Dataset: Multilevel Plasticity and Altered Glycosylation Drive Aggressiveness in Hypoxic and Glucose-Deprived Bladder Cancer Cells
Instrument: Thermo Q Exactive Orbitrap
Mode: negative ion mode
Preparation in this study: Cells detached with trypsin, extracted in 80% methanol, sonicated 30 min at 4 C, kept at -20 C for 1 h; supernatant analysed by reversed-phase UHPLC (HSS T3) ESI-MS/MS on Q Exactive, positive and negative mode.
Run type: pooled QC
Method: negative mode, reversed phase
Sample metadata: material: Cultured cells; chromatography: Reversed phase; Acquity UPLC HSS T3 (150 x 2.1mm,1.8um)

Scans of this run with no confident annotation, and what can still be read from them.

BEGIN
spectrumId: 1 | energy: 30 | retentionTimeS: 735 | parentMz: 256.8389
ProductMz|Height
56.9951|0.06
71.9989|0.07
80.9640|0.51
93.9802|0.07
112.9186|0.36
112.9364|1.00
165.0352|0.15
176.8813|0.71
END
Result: Reads as inorganic or metal-containing ion. (p = 0.80)

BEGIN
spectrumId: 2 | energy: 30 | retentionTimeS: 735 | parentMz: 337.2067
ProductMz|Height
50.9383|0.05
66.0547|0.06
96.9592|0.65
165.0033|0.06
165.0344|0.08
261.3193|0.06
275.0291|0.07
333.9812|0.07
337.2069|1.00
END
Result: Composition C16H33O5S-; not identified further. This scan alone may not settle the call.

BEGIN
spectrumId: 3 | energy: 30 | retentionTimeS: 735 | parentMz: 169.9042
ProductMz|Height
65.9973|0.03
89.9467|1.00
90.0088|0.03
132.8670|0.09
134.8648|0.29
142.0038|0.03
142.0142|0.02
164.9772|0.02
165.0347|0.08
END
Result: Reads as inorganic or metal-containing ion. (p = 0.80) The spectrum may be mixed.

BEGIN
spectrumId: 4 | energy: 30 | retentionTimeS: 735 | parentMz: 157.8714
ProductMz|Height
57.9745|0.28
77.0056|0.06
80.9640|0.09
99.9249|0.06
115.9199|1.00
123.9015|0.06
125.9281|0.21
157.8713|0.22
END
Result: Reads as inorganic or metal-containing ion. (p = 0.80) The spectrum may be mixed.

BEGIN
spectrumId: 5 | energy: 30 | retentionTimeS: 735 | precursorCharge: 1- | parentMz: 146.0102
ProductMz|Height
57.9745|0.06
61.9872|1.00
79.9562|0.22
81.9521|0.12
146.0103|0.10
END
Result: Reads as inorganic or metal-containing ion. (p = 0.80)

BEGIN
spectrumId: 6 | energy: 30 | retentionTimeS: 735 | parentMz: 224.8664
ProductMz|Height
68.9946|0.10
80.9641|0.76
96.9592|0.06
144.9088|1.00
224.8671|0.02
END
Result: Reads as inorganic or metal-containing ion. (p = 0.80)

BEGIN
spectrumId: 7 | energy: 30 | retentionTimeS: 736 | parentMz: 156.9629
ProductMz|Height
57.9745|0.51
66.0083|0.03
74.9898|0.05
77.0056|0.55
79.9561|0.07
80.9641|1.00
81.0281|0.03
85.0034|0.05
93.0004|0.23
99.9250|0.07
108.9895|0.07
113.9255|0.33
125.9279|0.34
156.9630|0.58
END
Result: Reads as inorganic or metal-containing ion. (p = 0.80)

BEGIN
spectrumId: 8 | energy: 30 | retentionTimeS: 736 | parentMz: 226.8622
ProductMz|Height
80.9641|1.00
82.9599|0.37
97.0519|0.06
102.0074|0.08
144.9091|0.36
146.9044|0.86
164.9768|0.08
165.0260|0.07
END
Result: Reads as inorganic or metal-containing ion. (p = 0.80)

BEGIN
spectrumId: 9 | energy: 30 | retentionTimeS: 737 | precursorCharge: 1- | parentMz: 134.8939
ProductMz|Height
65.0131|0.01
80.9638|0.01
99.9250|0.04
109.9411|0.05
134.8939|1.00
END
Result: Reads as inorganic or metal-containing ion. (p = 0.80)

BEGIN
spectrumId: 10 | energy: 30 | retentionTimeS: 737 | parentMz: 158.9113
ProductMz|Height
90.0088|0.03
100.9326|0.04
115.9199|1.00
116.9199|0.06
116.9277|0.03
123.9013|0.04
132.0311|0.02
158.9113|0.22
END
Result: Reads as inorganic or metal-containing ion. (p = 0.80) The spectrum may be mixed.

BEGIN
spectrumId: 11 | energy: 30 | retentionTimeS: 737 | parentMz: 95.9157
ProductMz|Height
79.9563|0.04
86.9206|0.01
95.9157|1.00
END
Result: Reads as inorganic or metal-containing ion. (p = 0.80)

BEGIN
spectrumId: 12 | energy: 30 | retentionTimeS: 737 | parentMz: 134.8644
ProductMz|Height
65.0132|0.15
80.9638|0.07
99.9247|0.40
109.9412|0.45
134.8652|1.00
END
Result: Reads as inorganic or metal-containing ion. (p = 0.80) The spectrum may be mixed.

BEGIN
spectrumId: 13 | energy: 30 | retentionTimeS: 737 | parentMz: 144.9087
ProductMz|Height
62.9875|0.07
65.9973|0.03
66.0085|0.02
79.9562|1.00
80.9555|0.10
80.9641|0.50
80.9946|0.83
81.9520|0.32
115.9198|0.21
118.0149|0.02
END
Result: Reads as inorganic or metal-containing ion. (p = 0.80) The spectrum may be mixed.

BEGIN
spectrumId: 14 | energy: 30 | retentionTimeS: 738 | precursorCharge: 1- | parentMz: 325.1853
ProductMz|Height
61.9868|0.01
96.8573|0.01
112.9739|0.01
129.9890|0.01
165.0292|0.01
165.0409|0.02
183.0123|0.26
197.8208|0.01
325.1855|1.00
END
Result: Ion C18H29O3S-, likely [M-H]- of C18H30O3S; structure open. Likely class: Benzene and substituted derivatives. This scan alone may not settle the call. (p = 0.89).
Fragment ions: 183.0123: C8H7O3S-; 325.1855: precursor
Ranked candidates for C18H30O3S [M-H]-: Dodecylbenzenesulfonic acid, CCCCCCCCCCCCc1ccc(S(=O)(=O)O)cc1: 44%; 4-dodecan-3-ylbenzenesulfonic acid, CCCCCCCCCC(CC)c1ccc(S(=O)(=O)O)cc1: 11%; other: 45%

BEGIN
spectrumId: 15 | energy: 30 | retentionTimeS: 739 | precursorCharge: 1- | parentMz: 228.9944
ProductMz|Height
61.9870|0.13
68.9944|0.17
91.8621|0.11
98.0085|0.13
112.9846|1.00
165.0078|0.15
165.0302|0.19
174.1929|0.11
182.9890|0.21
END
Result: Composition C4H3F6O4-; not identified further.

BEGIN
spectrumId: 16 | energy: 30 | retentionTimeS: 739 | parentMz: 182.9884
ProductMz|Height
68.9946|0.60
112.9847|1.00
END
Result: Tentative composition C3HF6O2-.

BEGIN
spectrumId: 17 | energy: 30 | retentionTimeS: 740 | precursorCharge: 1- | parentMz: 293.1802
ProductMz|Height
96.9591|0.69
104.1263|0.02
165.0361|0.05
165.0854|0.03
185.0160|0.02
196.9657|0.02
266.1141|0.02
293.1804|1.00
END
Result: Composition C14H29O4S-; not identified further. This scan alone may not settle the call.

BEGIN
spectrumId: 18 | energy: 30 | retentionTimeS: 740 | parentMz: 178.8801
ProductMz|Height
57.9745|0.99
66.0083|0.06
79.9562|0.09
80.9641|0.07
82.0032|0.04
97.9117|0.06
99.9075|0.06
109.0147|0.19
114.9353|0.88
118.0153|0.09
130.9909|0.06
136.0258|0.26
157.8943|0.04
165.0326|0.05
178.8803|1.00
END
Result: Reads as inorganic or metal-containing ion. (p = 0.80)

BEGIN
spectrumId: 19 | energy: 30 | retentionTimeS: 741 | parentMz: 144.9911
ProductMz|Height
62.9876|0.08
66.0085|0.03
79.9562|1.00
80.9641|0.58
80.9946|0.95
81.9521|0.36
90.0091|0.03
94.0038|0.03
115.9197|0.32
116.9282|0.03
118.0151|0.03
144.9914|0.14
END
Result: Reads as inorganic or metal-containing ion. (p = 0.80)
